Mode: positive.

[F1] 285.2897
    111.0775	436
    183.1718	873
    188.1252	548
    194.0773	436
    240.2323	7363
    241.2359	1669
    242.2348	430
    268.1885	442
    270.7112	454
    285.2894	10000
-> C17H37N2O+; most likely C17H36N2O as [M+H]+. No structure assigned. Confidence 0.79. RT = 283 s.
Possible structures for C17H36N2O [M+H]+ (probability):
- N-[2-(dimethylamino)ethyl]tridecanamide, CCCCCCCCCCCCC(=O)NCCN(C)C (0.19)
- N-[3-(Dimethylamino)propyl]dodecanamide, CCCCCCCCCCCC(=O)NCCCN(C)C (0.11)
- N-[3-(ethylamino)propyl]dodecanamide, CCCCCCCCCCCC(=O)NCCCNCC (0.05)
- none of these (0.65)
Assigned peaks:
- m/z 240.2323 C15H30NO+ loss of C2H7N
- m/z 285.2894 precursor

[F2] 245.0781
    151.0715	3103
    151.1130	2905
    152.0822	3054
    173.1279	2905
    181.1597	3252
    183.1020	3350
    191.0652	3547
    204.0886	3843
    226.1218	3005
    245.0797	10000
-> Unassigned. RT = 287 s

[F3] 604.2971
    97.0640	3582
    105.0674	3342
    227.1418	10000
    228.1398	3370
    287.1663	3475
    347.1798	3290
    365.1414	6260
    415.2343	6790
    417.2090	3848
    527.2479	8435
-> Tentative composition C28H46NO13+. This ion alone may not settle the call. Confidence 0.52. RT = 288 s.
Assigned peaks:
- m/z 97.0640 C6H9O+
- m/z 227.1418 C16H19O+
- m/z 287.1663 C21H21N+•
- m/z 365.1414 C15H25O10+
- m/z 417.2090 C20H33O9+ loss of C8H13NO4
- m/z 527.2479 C26H39O11+ loss of C2H7NO2

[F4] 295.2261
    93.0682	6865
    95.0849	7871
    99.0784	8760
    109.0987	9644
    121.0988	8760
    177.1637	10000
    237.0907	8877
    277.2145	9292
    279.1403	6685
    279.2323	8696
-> Tentative composition C18H31O3+. Some main peaks are unassigned, so the spectrum may be mixed. RT = 295 s

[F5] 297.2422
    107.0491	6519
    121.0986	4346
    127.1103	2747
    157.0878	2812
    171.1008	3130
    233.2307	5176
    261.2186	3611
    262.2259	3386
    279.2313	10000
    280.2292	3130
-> Ion formula C18H33O3+; adduct and structure open. Some main peaks are unassigned, so the spectrum may be mixed. RT = 304 s

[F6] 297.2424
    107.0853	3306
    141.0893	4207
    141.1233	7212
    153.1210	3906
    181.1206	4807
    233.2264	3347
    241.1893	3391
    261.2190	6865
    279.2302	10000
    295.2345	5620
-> Ion formula C18H33O3+; adduct and structure open. Some main peaks are unassigned, so the spectrum may be mixed. RT = 308 s

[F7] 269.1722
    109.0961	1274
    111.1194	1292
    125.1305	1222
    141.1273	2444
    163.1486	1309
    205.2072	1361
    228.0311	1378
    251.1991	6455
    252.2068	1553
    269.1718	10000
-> Small ions: 141.1273 C9H17O+. RT = 309 s

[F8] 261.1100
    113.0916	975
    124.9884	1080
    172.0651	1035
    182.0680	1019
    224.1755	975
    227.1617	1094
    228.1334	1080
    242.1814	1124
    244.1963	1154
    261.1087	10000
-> Tentative composition C13H18NaO4+. This ion alone may not settle the call. RT = 313 s

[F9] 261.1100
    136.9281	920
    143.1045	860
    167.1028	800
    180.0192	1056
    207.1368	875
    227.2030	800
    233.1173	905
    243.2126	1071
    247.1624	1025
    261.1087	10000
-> Ion formula C13H18NaO4+; adduct and structure open. This ion alone may not settle the call. RT = 316 s

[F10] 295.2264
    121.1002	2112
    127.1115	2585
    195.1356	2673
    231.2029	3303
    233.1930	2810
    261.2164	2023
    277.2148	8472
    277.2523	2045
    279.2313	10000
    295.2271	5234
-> Ion formula C18H31O3+; adduct and structure open. RT = 322 s

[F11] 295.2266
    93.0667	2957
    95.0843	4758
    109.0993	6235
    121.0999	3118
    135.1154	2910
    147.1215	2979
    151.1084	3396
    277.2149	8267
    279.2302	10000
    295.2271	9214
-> Ion formula C18H31O3+; adduct and structure open. RT = 323 s

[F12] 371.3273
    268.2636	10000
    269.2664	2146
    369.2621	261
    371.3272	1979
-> Tentative composition C21H43N2O3+. Confidence 0.77. RT = 324 s.
Assigned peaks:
- m/z 268.2636 C17H34NO+ loss of C4H9NO2
- m/z 371.3272 precursor

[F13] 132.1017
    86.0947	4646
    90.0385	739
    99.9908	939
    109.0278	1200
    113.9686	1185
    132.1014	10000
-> Tentative composition C6H14NO2+. RT = 336 s

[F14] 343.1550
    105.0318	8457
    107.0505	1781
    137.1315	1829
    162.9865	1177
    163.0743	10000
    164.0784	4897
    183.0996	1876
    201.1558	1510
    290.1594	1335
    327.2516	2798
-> [M+H]+ of C20H22O5; probably Di(propylene glycol) dibenzoate, CC(COCC(C)OC(=O)c1ccccc1)OC(=O)c1ccccc1 or a near isomer. Some main peaks are unassigned, so the spectrum may be mixed. RT = 336 s

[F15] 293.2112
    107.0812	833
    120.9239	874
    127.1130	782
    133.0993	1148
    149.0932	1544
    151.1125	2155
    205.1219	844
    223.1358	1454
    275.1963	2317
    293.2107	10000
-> Tentative composition C18H29O3+. RT = 342 s

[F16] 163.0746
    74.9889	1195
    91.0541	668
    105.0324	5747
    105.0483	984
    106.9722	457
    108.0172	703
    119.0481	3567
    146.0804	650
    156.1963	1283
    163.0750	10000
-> Tentative composition C10H11O2+. A better scan would help confirm this. Confidence 0.83. RT = 347 s.
Possible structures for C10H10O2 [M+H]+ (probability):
- Allyl benzoate, C=CCOC(=O)c1ccccc1 (0.14)
- none of these (0.86)
Assigned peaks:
- m/z 91.0541 C7H7+ loss of C3H4O2
- m/z 105.0324 C7H5O+ loss of C3H6O
- m/z 119.0481 C8H7O+ loss of C2H4O
- m/z 163.0750 precursor

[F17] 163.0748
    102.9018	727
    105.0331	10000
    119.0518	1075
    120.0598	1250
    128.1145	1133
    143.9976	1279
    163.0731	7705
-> Candidate ion formulas, none certain: C10H11O2+, score 0.26. RT = 350 s

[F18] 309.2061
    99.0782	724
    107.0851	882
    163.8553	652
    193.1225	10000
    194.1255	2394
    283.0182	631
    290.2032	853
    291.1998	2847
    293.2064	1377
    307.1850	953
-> C18H29O4+; most likely C18H28O4 as [M+H]+. No structure assigned. Confidence 0.73. RT = 351 s.
Assigned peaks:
- m/z 107.0851 C8H11+
- m/z 193.1225 C12H17O2+ loss of C6H12O2

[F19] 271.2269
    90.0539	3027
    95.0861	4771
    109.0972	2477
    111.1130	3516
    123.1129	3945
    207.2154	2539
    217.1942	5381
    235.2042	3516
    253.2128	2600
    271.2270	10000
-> Ion formula C16H31O3+; adduct and structure open. Some main peaks are unassigned, so the spectrum may be mixed. RT = 354 s

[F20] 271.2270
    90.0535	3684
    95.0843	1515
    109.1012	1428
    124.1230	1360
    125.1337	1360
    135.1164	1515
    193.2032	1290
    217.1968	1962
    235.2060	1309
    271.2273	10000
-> Ion formula C16H31O3+; adduct and structure open. RT = 355 s

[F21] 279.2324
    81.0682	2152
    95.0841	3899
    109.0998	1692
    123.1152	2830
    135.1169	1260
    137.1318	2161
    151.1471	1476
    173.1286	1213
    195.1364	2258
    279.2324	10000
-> Ion formula C18H31O2+; adduct and structure open. A better scan would help confirm this. RT = 358 s

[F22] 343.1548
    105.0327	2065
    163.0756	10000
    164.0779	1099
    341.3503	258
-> [M+H]+ of C20H22O5; probably Di(propylene glycol) dibenzoate, CC(COCC(C)OC(=O)c1ccccc1)OC(=O)c1ccccc1 or a near isomer. Confidence 0.84. RT = 362 s.
Possible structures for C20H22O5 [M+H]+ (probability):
- Di(propylene glycol) dibenzoate, CC(COCC(C)OC(=O)c1ccccc1)OC(=O)c1ccccc1 (0.43)
- 2-(2-benzoyloxypropoxy)propyl benzoate, CC(COC(=O)c1ccccc1)OCC(C)OC(=O)c1ccccc1 (0.11)
- 3-(3-benzoyloxypropoxy)propyl benzoate, O=C(OCCCOCCCOC(=O)c1ccccc1)c1ccccc1 (0.10)
- 2-(1-benzoyloxypropan-2-yloxy)propyl benzoate, CC(COC(=O)c1ccccc1)OC(C)COC(=O)c1ccccc1 (0.09)
- none of these (0.27)
Assigned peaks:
- m/z 105.0327 C7H5O+
- m/z 163.0756 C10H11O2+ loss of C10H12O3

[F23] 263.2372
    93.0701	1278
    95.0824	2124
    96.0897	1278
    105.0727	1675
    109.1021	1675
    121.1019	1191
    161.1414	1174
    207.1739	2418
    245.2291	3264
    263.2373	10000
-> Ion formula C18H31O+; adduct and structure open. RT = 375 s

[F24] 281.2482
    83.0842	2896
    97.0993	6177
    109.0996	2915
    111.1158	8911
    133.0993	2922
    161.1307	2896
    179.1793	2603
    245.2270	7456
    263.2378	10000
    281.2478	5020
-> Ion formula C18H33O2+; adduct and structure open. A better scan would help confirm this. RT = 376 s

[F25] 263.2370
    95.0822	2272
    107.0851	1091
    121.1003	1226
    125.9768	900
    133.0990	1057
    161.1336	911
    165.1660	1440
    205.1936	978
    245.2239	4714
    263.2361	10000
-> Ion formula C18H31O+; adduct and structure open. RT = 378 s

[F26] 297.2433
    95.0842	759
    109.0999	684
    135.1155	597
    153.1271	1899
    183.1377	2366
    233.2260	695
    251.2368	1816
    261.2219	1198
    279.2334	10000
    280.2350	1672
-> C18H33O3+; most likely C18H32O3 as [M+H]+. No structure assigned. RT = 390 s

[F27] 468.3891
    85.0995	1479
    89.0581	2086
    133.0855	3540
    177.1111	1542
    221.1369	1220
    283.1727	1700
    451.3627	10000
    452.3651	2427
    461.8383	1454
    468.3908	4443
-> [M+NH4]+ of C24H50O7; a weak lead is Hexaethylene glycol monododecyl ether, CCCCCCCCCCCCOCCOCCOCCOCCOCCOCCO or something close to it. Class: Organooxygen compounds. Confidence 0.65. RT = 393 s.
Possible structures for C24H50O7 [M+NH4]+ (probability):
- Hexaethylene glycol monododecyl ether, CCCCCCCCCCCCOCCOCCOCCOCCOCCOCCO (0.65)
- none of these (0.35)
Assigned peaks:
- m/z 283.1727 C12H27O7+ loss of C12H27N
- m/z 451.3627 C24H51O7+ loss of NH3
- m/z 468.3908 precursor

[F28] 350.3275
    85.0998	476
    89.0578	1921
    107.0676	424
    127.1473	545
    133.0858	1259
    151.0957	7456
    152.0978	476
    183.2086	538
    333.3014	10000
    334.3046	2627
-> Tentative composition C19H44NO4+. A better scan would help confirm this. RT = 421 s

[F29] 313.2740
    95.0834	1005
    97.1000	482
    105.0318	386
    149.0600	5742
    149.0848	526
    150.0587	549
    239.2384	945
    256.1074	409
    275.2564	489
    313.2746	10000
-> Tentative composition C19H37O3+. RT = 432 s

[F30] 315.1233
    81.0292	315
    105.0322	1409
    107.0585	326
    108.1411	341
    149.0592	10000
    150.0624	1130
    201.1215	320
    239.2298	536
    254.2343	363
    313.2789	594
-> [M+H]+ of C18H18O5; a weak lead is Diethylene glycol dibenzoate, O=C(OCCOCCOC(=O)c1ccccc1)c1ccccc1 or something close to it. A better scan would help confirm this. Confidence 0.68. RT = 435 s.
Possible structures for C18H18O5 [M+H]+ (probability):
- Diethylene glycol dibenzoate, O=C(OCCOCCOC(=O)c1ccccc1)c1ccccc1 (0.35)
- none of these (0.65)
Assigned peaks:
- m/z 105.0322 C7H5O+
- m/z 149.0592 C9H9O2+ loss of C9H10O3

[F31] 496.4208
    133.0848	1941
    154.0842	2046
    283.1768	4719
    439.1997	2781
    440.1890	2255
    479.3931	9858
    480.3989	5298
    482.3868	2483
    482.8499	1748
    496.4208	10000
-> C26H58NO7+; most likely C26H54O7 as [M+NH4]+. No structure assigned. RT = 435 s

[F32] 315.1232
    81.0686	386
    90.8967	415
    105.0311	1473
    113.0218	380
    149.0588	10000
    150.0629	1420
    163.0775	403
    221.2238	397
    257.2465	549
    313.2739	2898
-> [M+H]+ of C18H18O5; a weak lead is Diethylene glycol dibenzoate, O=C(OCCOCCOC(=O)c1ccccc1)c1ccccc1 or something close to it. Confidence 0.64. RT = 442 s.
Possible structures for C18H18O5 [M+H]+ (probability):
- Diethylene glycol dibenzoate, O=C(OCCOCCOC(=O)c1ccccc1)c1ccccc1 (0.43)
- none of these (0.57)
Assigned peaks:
- m/z 149.0588 C9H9O2+ loss of C9H10O3

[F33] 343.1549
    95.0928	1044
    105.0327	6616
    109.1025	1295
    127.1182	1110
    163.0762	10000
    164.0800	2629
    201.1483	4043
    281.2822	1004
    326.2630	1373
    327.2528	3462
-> Ion formula C20H23O5+; adduct and structure open. RT = 444 s

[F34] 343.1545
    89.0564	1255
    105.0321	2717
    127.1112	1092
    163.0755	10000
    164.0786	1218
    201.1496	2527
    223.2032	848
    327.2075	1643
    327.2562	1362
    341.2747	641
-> [M+H]+ of C20H22O5; probably Di(propylene glycol) dibenzoate, CC(COCC(C)OC(=O)c1ccccc1)OC(=O)c1ccccc1 or a near isomer. Confidence 0.74. RT = 447 s.
Possible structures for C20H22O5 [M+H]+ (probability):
- Di(propylene glycol) dibenzoate, CC(COCC(C)OC(=O)c1ccccc1)OC(=O)c1ccccc1 (0.43)
- 3-(3-benzoyloxypropoxy)propyl benzoate, O=C(OCCCOCCCOC(=O)c1ccccc1)c1ccccc1 (0.07)
- 2-(2-benzoyloxypropoxy)propyl benzoate, CC(COC(=O)c1ccccc1)OCC(C)OC(=O)c1ccccc1 (0.05)
- none of these (0.45)
Assigned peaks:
- m/z 127.1112 C8H15O+
- m/z 163.0755 C10H11O2+ loss of C10H12O3

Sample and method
Sample origin: Homo sapiens
Acquired on: maXis
Preparation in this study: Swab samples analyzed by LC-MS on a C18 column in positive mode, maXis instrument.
Material: skin swab, chest
Method: C18 column, positive mode, maXis
Data set: Surferbiome London
Keywords: surferbiome, american gut
